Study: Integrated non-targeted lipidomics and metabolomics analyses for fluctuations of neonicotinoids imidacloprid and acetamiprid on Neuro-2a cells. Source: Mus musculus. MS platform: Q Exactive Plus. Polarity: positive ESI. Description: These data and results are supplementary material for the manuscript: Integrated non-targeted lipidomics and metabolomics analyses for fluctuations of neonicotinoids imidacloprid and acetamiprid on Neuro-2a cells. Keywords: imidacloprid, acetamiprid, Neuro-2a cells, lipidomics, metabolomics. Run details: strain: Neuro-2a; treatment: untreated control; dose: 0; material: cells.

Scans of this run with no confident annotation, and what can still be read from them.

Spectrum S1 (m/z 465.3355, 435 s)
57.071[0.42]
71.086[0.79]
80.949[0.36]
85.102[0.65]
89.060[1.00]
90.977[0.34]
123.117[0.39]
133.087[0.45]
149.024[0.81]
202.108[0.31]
Fragments with one fitting formula: 133.087 C6H13O3+, 89.060 C4H9O2+, 85.102 C6H13+, 71.086 C5H11+, 57.071 C4H9+. Commonly read as 133.087 (polyethylene glycol unit), 89.060 (polyethylene glycol unit), though other structures fit.

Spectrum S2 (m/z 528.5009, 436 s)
57.071[0.77] <C4H9+>
71.086[0.86] <C5H11+>
80.949[0.62]
85.102[0.76] <C6H13+>
89.060[0.75]
90.977[0.77]
147.066[0.52] <C6H11O4+>
266.285[0.53] <C18H36N+>
283.264[1.00] <C18H35O2+>
284.295[0.56]
Tentative composition C32H66NO4+. This ion alone may not settle the call. Estimated probability 0.72.

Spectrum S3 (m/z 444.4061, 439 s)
60.082[0.16]
71.086[0.15] <C5H11+>
90.977[0.18]
91.058[0.21]
116.071[0.38]
139.112[0.25] <C9H15O+>
158.082[0.14] <C7H12NO3+>
203.128[1.00] <C10H19O4+>
359.029[0.18]
384.312[0.18]
Tentative composition C26H54NO4+. This scan alone may not settle the call. Estimated probability 0.76.

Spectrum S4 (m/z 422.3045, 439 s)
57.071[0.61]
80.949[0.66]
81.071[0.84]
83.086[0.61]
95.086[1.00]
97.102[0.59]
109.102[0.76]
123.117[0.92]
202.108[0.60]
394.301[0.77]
Fragments with one fitting formula: 109.102 C8H13+, 97.102 C7H13+, 95.086 C7H11+, 83.086 C6H11+, 81.071 C6H9+, 57.071 C4H9+.

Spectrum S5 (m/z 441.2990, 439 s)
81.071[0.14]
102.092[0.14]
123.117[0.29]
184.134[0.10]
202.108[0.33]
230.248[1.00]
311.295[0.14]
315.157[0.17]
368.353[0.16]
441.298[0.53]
Tentative composition C26H42NaO4+. Much of the strong signal is not assigned to this ion.

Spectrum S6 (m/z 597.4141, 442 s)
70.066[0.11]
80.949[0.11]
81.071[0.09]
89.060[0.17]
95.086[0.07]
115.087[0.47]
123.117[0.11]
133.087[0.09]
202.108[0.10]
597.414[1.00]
Fragments with one fitting formula: 133.087 C6H13O3+, 115.087 C5H11N2O+, 95.086 C7H11+, 89.060 C4H9O2+, 81.071 C6H9+, 70.066 C4H8N+. Commonly read as 133.087 (polyethylene glycol unit), 89.060 (polyethylene glycol unit), 70.066 (proline immonium), though other structures fit.

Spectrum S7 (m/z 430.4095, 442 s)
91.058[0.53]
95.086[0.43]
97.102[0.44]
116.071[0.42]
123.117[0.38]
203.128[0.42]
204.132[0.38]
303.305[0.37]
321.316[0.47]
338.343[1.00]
Fragments with one fitting formula: 116.071 C5H10NO2+, 97.102 C7H13+, 95.086 C7H11+.

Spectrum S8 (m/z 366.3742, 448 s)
69.071[0.30] <C5H9+>
71.086[0.28] <C5H11+>
81.071[0.33] <C6H9+>
83.086[0.55] <C6H11+>
95.086[0.43] <C7H11+>
97.102[0.57] <C7H13+>
109.102[0.36] <C8H13+>
111.117[0.34] <C8H15+>
135.117[0.33] <C10H15+>
366.374[1.00] <C24H48NO+ (precursor)>
Tentatively the lipid FA 24:1 amide (C24H47NO, [M+H]+). Estimated probability 0.60.

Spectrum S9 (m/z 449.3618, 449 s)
57.071[0.07] <C4H9+>
71.086[0.12] <C5H11+>
80.949[0.06]
85.102[0.12] <C6H13+>
95.086[0.06] <C7H11+>
123.117[0.06]
149.024[0.21]
150.027[0.09]
337.235[0.13] <C18H34NaO4+>
449.361[1.00] <C26H50NaO4+ (precursor)>
Tentative composition C26H50NaO4+. Estimated probability 0.65.
Chance of each structure for C26H50O4 [M+Na]+: bis (2ethylhexyl) sebacate, CCCCC(CC)COC(=O)CCCCCCCCC(=O)OCC(CC)CCCC 0.08; bis(6-methylheptyl) decanedioate, CC(C)CCCCCOC(=O)CCCCCCCCC(=O)OCCCCCC(C)C 0.06; Dioctyl sebacate, CCCCCCCCOC(=O)CCCCCCCCC(=O)OCCCCCCCC 0.05; something else 0.81

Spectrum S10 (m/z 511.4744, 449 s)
57.071[0.15] <C4H9+>
71.086[0.22] <C5H11+>
85.102[0.17] <C6H13+>
101.060[0.10] <C5H9O2+>
129.055[0.14] <C6H9O3+>
147.066[0.09] <C6H11O4+>
228.233[0.15]
256.264[1.00]
283.264[0.77] <C18H35O2+>
311.295[0.12] <C20H39O2+>
Tentative composition C32H63O4+. Likely class: Fatty Acyls. This scan alone may not settle the call. Estimated probability 0.89.

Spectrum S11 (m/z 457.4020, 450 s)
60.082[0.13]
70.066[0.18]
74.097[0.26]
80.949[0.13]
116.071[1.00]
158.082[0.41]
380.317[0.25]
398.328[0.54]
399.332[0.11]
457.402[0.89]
Fragments with one fitting formula: 116.071 C5H10NO2+, 74.097 C4H12N+, 70.066 C4H8N+, 60.082 C3H10N+. Commonly read as 70.066 (proline immonium), though other structures fit. Candidate ion formulas, none certain: C26H53N2O4+ (score 0.21, explains 88%).

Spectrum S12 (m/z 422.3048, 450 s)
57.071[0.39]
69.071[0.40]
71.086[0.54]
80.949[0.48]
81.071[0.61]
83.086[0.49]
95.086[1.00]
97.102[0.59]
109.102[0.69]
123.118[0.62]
Fragments with one fitting formula: 109.102 C8H13+, 97.102 C7H13+, 95.086 C7H11+, 83.086 C6H11+, 81.071 C6H9+, 71.086 C5H11+, 69.071 C5H9+, 57.071 C4H9+.

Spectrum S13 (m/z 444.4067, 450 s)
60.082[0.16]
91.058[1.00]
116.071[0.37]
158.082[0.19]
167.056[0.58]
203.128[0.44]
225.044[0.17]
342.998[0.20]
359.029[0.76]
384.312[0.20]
Tentative composition C26H54NO4+. This scan alone may not settle the call.

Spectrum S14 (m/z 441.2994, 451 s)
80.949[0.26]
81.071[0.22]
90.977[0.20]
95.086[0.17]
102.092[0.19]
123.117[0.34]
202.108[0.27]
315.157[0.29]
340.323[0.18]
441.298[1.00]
Fragments with one fitting formula: 102.092 C5H12NO+, 95.086 C7H11+, 81.071 C6H9+.

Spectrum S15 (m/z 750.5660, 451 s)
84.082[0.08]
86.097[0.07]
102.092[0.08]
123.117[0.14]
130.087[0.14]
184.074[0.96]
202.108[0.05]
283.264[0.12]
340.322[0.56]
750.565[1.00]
Candidate ion formulas, none certain: C40H81NO9P+ (score 0.83, explains 94%). The first would be C40H80NO9P as [M+H]+. If C40H81NO9P+: fragments: 340.322 C21H42NO2+, 283.264 C18H35O2+, 202.108 C9H16NO4+, 184.074 C5H15NO4P+, 130.087 C6H12NO2+, 102.092 C5H12NO+, 86.097 C5H12N+, 84.082 C5H10N+.

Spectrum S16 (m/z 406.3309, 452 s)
360.325[1.00] <C22H43NNaO+ loss of CH2O2>
361.328[0.21]
406.330[0.18] <C23H45NNaO3+ (precursor)>
Tentative composition C23H45NNaO3+. This scan alone may not settle the call. Estimated probability 0.62.
Chance of each structure for C23H45NO3 [M+Na]+: Serinolamide A, CCCCCCCCCCCCCC=CCCC(=O)N(C)C(CO)COC 0.14; something else 0.86

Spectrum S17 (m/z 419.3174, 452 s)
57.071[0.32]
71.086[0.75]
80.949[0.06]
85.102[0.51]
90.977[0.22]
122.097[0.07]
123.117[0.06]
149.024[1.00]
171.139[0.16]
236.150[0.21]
Candidate ion formulas, none certain: C26H43O4+ (score 0.64, explains 69%). If C26H43O4+: assigned ions: 171.139 C10H19O2+, 149.024 C8H5O3+, 85.102 C6H13+, 71.086 C5H11+, 57.071 C4H9+. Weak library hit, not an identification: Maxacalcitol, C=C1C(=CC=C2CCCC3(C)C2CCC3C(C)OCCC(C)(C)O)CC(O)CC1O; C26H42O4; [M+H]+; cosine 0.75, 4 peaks.

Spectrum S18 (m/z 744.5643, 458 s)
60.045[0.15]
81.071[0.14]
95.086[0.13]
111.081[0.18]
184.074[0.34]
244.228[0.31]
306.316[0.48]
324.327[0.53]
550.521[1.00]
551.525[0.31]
Candidate ion formulas, none certain: C41H78NO10+ (score 0.74, explains 90%). If C41H78NO10+: fragments: 550.521 C35H68NO3+, 324.327 C21H42NO+, 306.316 C21H40N+, 244.228 C14H30NO2+, 111.081 C7H11O+, 95.086 C7H11+, 81.071 C6H9+, 60.045 C2H6NO+.

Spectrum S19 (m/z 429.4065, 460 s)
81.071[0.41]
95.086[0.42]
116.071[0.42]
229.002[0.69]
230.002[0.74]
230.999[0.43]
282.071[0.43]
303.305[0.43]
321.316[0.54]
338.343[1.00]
Tentative composition C25H53N2O3+. This scan alone may not settle the call.

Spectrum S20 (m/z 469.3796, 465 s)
57.071[0.15] <C4H9+>
71.086[0.15] <C5H11+>
85.102[0.15] <C6H13+>
89.061[0.12]
104.972[0.68] <H3NaO3P+>
123.117[0.13]
129.055[0.13]
212.238[0.13]
287.175[1.00] <C13H29NaO3P+>
469.383[0.64] <C26H55NaO3P+ (precursor)>
Likely formula C26H55O3P ([M+Na]+, ion C26H55NaO3P+). Estimated probability 0.83.
Chance of each structure for C26H55O3P [M+Na]+: ditridecyl hydrogen phosphite, CCCCCCCCCCCCCOP(O)OCCCCCCCCCCCCC 0.33; bis(11-methyldodecyl) hydrogen phosphite, CC(C)CCCCCCCCCCOP(O)OCCCCCCCCCCC(C)C 0.11; something else 0.56

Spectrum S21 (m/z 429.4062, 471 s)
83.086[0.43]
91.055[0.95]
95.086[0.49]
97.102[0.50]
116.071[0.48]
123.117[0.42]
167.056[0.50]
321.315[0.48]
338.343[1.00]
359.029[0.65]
Mass differences fit C3H9NO2 to 338.343. Fragments with one fitting formula: 116.071 C5H10NO2+, 97.102 C7H13+, 95.086 C7H11+, 91.055 C7H7+, 83.086 C6H11+. Commonly read as 91.055 (benzyl or tropylium), though other structures fit.

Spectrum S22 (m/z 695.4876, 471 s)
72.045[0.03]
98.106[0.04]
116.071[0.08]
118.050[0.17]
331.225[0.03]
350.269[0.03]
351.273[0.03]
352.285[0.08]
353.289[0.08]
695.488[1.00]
Fragments with one fitting formula: 118.050 C4H8NO3+, 116.071 C5H10NO2+, 72.045 C3H6NO+. Candidate ion formulas, none certain: C35H71N2O9S+ (score 0.17, explains 94%).

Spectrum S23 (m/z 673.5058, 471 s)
81.071[0.03]
99.081[0.05] <C6H11O+>
109.065[0.05] <C7H9O+>
165.128[0.21] <C11H17O+>
235.170[0.14] <C15H23O2+>
291.233[1.00] <C19H31O2+>
292.236[0.14]
309.243[0.03]
347.259[0.07] <C22H35O3+>
365.269[0.05] <C22H37O4+>
Tentatively CCCCCc1cc(C)c(CCCCCCCCC(=O)OCC(CO)OC(=O)CCCCCCCCc2oc(CCCCC)cc2C)o1 or a related isomer (C41H68O7, [M+H]+). Likely class: Fatty Acyls. Estimated probability 0.52.
Chance of each structure for C41H68O7 [M+H]+: CCCCCc1cc(C)c(CCCCCCCCC(=O)OCC(CO)OC(=O)CCCCCCCCc2oc(CCCCC)cc2C)o1 0.41; CCCCCc1cc(C)c(CCCCCCCCC(=O)OCC(CO)OC(=O)CCCCCCCCCCc2oc(CCC)cc2C)o1 0.04; something else 0.55

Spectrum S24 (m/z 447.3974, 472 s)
57.071[0.59] <C4H9+>
71.086[0.75] <C5H11+>
82.990[1.00] <H4O3P+>
85.102[0.59] <C6H13+>
91.058[0.04]
99.118[0.07] <C7H15+>
113.133[0.04] <C8H17+>
149.024[0.11]
Likely formula C26H55O3P ([M+H]+, ion C26H56O3P+). Estimated probability 0.88.
Chance of each structure for C26H55O3P [M+H]+: ditridecyl hydrogen phosphite, CCCCCCCCCCCCCOP(O)OCCCCCCCCCCCCC 0.30; bis(11-methyldodecyl) hydrogen phosphite, CC(C)CCCCCCCCCCOP(O)OCCCCCCCCCCC(C)C 0.07; octyl bis(3,5,5-trimethylhexyl) phosphite, CCCCCCCCOP(OCCC(C)CC(C)(C)C)OCCC(C)CC(C)(C)C 0.04; decyl dioctyl phosphite, CCCCCCCCCCOP(OCCCCCCCC)OCCCCCCCC 0.04; CC(C)CCCCCCCOP(OCCCCCC(C)C)OCCCCCC(C)C (in silico) 0.03; something else 0.52

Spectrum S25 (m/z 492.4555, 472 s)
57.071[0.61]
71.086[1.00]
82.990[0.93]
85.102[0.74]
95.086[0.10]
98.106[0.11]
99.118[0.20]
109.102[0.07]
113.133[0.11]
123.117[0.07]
Fragments with one fitting formula: 113.133 C8H17+, 109.102 C8H13+, 99.118 C7H15+, 95.086 C7H11+, 85.102 C6H13+, 71.086 C5H11+, 57.071 C4H9+.

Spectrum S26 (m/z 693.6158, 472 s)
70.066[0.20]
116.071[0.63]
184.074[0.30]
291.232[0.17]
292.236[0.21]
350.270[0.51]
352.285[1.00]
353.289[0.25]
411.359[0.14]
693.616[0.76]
Candidate ion formulas, none certain: C42H81N2O5+ (score 0.77, explains 81%). If C42H81N2O5+: peaks explained: 411.359 C24H47N2O3+, 352.285 C21H38NO3+, 350.270 C21H36NO3+, 291.232 C19H31O2+, 116.071 C5H10NO2+, 70.066 C4H8N+.

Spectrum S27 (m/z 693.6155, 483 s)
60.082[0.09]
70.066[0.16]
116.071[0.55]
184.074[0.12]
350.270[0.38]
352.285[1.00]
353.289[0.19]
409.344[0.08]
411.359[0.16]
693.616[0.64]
Candidate ion formulas, none certain: C42H81N2O5+ (score 0.80, explains 84%). If C42H81N2O5+: main product ions: 411.359 C24H47N2O3+, 409.344 C24H45N2O3+, 352.285 C21H38NO3+, 350.270 C21H36NO3+, 116.071 C5H10NO2+, 70.066 C4H8N+, 60.082 C3H10N+.

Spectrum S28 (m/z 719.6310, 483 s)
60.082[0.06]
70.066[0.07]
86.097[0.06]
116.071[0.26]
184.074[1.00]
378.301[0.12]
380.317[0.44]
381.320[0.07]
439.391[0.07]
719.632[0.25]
Fragments with one fitting formula: 116.071 C5H10NO2+, 86.097 C5H12N+, 70.066 C4H8N+, 60.082 C3H10N+.

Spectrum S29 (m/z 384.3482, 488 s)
57.071[0.18] <C4H9+>
69.071[0.11] <C5H9+>
81.071[0.15] <C6H9+>
83.086[0.19] <C6H11+>
95.086[0.16] <C7H11+>
97.102[0.22] <C7H13+>
324.326[0.13] <C21H42NO+ loss of C2H4O2>
327.079[1.00]
328.083[0.25]
338.343[0.13] <C22H44NO+ loss of CH2O2>
Likely formula C23H45NO3 ([M+H]+, ion C23H46NO3+). This scan alone may not settle the call. Estimated probability 0.74.

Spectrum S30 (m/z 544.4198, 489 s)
91.055[0.38] <C7H7+>
92.058[0.03]
105.071[0.15] <C8H9+>
119.086[0.05] <C9H11+>
169.032[0.05] <C8H9O2S+>
359.205[0.05] <C22H31O2S+>
373.220[0.14] <C23H33O2S+>
387.236[0.05] <C24H35O2S+>
527.393[1.00] <C34H55O2S+ loss of NH3>
528.396[0.25]
Likely formula C34H54O2S ([M+NH4]+, ion C34H58NO2S+). Estimated probability 0.77.
Chance of each structure for C34H54O2S [M+NH4]+: CCCCCCCCCCCc1ccc(S(=O)(=O)c2ccc(CCCCCCCCCCC)cc2)cc1 (in silico) 0.12; something else 0.88

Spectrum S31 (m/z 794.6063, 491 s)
86.097[0.08] <C5H12N+>
95.086[0.03]
130.160[0.49] <C8H20N+>
131.118[0.04]
131.163[0.12]
184.074[1.00] <C5H15NO4P+>
185.078[0.04]
495.268[0.03]
511.288[0.04]
Likely the lipid PC O-38:5 (C46H84NO7P, [M+H]+). Estimated probability 0.76.

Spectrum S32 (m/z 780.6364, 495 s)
86.097[0.12] <C5H12N+>
104.108[1.00] <C5H14NO+>
117.103[0.07]
132.102[0.30] <C6H14NO2+>
146.982[0.16]
178.108[0.05] <C7H16NO4+>
184.074[0.19] <C9H12O4+•>
368.353[0.06] <C23H46NO2+>
495.267[0.05]
780.637[0.33] <C46H86NO8+ (precursor)>
Tentative composition C46H86NO8+.

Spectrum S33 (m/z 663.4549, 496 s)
55.030[0.05]
383.142[0.07] <C22H24O4P+>
439.204[0.42] <C26H32O4P+>
440.208[0.08]
495.267[1.00] <C30H40O4P+>
496.271[0.23]
551.330[0.12] <C34H48O4P+>
552.333[0.03]
Likely Tris(2,4-di-tert-butylphenyl)phosphate, CC(C)(C)c1ccc(OP(=O)(Oc2ccc(C(C)(C)C)cc2C(C)(C)C)Oc2ccc(C(C)(C)C)cc2C(C)(C)C)c(C(C)(C)C)c1 (C42H63O4P, [M+H]+). Likely class: Organic phosphoric acids and derivatives. Estimated probability 0.82.
Chance of each structure for C42H63O4P [M+H]+: Tris(2,4-di-tert-butylphenyl)phosphate, CC(C)(C)c1ccc(OP(=O)(Oc2ccc(C(C)(C)C)cc2C(C)(C)C)Oc2ccc(C(C)(C)C)cc2C(C)(C)C)c(C(C)(C)C)c1 0.82; something else 0.18

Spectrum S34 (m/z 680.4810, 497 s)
55.030[0.04]
98.105[0.14]
115.087[0.16]
383.142[0.03]
439.203[0.18]
495.268[1.00] <C30H40O4P+>
496.269[0.27]
551.330[0.38] <C34H48O4P+>
552.332[0.05]
607.394[0.06] <C38H56O4P+ loss of C4H11N>
Tentatively Tris(2,4-di-tert-butylphenyl)phosphate, CC(C)(C)c1ccc(OP(=O)(Oc2ccc(C(C)(C)C)cc2C(C)(C)C)Oc2ccc(C(C)(C)C)cc2C(C)(C)C)c(C(C)(C)C)c1 or a related isomer (C42H63O4P, [M+NH4]+). Estimated probability 0.64.
Chance of each structure for C42H63O4P [M+NH4]+: Tris(2,4-di-tert-butylphenyl)phosphate, CC(C)(C)c1ccc(OP(=O)(Oc2ccc(C(C)(C)C)cc2C(C)(C)C)Oc2ccc(C(C)(C)C)cc2C(C)(C)C)c(C(C)(C)C)c1 0.42; tris(3,5-ditert-butylphenyl) phosphate, CC(C)(C)c1cc(OP(=O)(Oc2cc(C(C)(C)C)cc(C(C)(C)C)c2)Oc2cc(C(C)(C)C)cc(C(C)(C)C)c2)cc(C(C)(C)C)c1 0.05; something else 0.53
